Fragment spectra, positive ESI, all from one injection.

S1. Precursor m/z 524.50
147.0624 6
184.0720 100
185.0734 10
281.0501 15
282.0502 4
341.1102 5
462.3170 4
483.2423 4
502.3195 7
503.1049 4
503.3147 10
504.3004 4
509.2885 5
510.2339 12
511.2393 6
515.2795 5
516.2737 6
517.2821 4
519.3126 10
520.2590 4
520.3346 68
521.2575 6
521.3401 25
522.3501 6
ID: Reads as siloxane background ion. This scan alone may not settle the call. (p = 0.93). Elutes at 1002 s.

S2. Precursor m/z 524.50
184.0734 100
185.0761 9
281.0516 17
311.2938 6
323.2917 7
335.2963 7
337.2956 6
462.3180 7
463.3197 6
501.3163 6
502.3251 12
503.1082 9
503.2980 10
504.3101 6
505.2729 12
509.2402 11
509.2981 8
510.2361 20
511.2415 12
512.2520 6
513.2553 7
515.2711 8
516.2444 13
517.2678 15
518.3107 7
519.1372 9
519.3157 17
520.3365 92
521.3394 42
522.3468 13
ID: Reads as siloxane background ion. This scan alone may not settle the call. (p = 0.93). Elutes at 1003 s.

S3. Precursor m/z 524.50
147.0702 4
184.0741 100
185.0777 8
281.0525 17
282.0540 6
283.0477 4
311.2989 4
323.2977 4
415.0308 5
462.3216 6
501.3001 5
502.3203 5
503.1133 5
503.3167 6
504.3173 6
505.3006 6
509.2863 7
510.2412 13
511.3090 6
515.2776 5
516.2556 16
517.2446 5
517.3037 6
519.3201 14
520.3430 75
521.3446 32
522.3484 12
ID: Reads as siloxane background ion. This scan alone may not settle the call. (p = 0.93). Elutes at 1004 s.

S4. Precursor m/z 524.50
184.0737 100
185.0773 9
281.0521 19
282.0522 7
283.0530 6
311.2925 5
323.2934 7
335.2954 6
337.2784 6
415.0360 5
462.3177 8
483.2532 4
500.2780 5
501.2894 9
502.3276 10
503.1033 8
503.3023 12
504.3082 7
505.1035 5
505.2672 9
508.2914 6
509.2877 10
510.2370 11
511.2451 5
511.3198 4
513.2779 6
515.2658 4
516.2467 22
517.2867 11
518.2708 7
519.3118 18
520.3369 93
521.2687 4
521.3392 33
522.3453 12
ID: Reads as siloxane background ion. This scan alone may not settle the call. (p = 0.93). Elutes at 1004 s.

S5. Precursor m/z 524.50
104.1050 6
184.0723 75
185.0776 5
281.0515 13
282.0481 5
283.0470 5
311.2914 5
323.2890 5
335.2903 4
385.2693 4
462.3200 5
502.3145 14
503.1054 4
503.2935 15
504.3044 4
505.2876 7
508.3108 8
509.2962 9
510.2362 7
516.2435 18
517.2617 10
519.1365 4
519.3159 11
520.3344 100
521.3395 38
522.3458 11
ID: Reads as siloxane background ion. This scan alone may not settle the call. (p = 0.93). Elutes at 1005 s.

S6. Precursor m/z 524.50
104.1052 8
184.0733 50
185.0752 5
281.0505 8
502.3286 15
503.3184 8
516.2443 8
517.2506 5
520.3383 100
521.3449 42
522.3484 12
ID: Reads as siloxane background ion. This scan alone may not settle the call. (p = 0.93). Elutes at 1006 s.

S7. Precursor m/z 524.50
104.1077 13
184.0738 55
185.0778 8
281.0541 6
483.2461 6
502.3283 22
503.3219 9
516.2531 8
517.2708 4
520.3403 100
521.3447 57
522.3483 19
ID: Reads as siloxane background ion. This scan alone may not settle the call. (p = 0.93). Elutes at 1006 s.

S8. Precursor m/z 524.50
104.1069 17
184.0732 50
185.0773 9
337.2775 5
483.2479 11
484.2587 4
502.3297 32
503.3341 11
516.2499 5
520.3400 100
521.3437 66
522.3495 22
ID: Reads as siloxane background ion. This scan alone may not settle the call. (p = 0.93). Elutes at 1007 s.

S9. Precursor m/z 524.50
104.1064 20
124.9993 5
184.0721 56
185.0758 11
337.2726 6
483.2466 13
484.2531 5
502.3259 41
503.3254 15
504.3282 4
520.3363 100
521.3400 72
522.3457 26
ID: Reads as siloxane background ion. This scan alone may not settle the call. (p = 0.93). Elutes at 1008 s.

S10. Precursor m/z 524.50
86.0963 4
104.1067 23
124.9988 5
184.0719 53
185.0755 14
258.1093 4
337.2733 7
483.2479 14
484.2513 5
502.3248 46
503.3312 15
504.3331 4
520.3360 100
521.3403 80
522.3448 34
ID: Reads as siloxane background ion. This scan alone may not settle the call. (p = 0.93). Elutes at 1008 s.

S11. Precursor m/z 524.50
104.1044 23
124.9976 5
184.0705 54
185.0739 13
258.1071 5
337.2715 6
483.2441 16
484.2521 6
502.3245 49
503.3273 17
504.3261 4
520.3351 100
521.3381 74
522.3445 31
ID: Reads as siloxane background ion. This scan alone may not settle the call. (p = 0.93). Elutes at 1009 s.

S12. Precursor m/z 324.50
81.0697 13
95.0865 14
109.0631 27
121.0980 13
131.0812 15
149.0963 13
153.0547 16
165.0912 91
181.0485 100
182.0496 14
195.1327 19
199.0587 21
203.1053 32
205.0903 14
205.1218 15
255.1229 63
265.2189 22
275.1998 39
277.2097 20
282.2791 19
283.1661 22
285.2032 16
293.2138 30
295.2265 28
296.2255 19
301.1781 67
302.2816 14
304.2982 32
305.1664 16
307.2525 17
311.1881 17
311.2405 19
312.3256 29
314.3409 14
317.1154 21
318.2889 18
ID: Reads as siloxane background ion. This scan alone may not settle the call. (p = 0.93). Elutes at 1010 s.

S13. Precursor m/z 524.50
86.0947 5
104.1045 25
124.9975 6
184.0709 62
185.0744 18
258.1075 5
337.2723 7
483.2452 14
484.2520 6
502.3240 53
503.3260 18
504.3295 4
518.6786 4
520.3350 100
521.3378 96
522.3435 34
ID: Reads as siloxane background ion. This scan alone may not settle the call. (p = 0.93). Elutes at 1010 s.

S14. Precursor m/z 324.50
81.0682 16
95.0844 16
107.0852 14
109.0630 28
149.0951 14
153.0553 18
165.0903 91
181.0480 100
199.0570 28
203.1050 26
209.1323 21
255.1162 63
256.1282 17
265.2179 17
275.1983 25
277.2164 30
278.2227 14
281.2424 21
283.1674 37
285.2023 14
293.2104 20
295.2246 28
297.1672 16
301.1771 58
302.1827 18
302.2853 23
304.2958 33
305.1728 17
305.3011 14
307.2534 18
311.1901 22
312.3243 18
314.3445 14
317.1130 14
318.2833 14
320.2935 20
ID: Reads as siloxane background ion. This scan alone may not settle the call. (p = 0.93). Elutes at 1010 s.

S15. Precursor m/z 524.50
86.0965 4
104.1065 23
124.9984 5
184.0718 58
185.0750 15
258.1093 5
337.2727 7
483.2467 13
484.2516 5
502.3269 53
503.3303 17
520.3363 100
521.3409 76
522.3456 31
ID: Reads as siloxane background ion. This scan alone may not settle the call. (p = 0.93). Elutes at 1010 s.

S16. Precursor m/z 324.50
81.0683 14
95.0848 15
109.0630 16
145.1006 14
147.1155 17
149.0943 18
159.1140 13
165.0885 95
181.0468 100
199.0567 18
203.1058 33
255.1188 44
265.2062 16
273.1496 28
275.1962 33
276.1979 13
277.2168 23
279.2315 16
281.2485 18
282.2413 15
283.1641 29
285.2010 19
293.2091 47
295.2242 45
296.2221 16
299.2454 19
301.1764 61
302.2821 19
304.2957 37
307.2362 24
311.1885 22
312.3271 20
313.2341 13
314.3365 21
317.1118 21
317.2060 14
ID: Reads as siloxane background ion. This scan alone may not settle the call. (p = 0.93). Elutes at 1011 s.

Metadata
Organism or sample type: Homo sapiens
MS platform: TripleTOF 5600+
Clinical group: NASH with hepatocellular carcinoma
Method: SWATH positive mode
Material: serum
Title: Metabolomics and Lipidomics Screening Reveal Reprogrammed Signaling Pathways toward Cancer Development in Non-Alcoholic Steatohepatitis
